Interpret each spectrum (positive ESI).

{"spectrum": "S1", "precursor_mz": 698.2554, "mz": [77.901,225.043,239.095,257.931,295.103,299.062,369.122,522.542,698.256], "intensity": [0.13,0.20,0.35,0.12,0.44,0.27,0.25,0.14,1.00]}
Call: Reads as siloxane background ion. This scan alone may not settle the call. (p = 0.93). Retention 22.7 min. Collision energy 21.

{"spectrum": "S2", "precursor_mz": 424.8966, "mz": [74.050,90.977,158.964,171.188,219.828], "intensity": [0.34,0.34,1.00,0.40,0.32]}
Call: Reads as inorganic or metal-containing ion. (p = 0.65). Retention 22.7 min. Collision energy 21.

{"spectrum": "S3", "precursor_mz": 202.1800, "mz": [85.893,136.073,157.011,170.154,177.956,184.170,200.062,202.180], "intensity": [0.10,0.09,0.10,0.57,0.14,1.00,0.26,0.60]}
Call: Composition C11H24NO2+; not identified further. This scan alone may not settle the call. (p = 0.98). Retention 22.7 min. Collision energy 21.
Peak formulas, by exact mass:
  170.154: C10H20NO+ (loss of CH4O)
  184.170: C11H22NO+ (loss of H2O)
  202.180: C11H24NO2+ precursor
Chance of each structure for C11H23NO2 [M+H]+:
  11-aminoundecanoicacid, NCCCCCCCCCCC(=O)O 0.17
  none of these 0.83

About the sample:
Source: Homo sapiens; human cytomegalovirus
Instrument: Thermo Orbitrap Exploris 240
Material: cultured primary fibroblast cells
Strain: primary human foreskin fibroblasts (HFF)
Dose: 100 ug/mL
Time: 72 hours post infection
Method: positive mode, reversed phase C18
Treatment: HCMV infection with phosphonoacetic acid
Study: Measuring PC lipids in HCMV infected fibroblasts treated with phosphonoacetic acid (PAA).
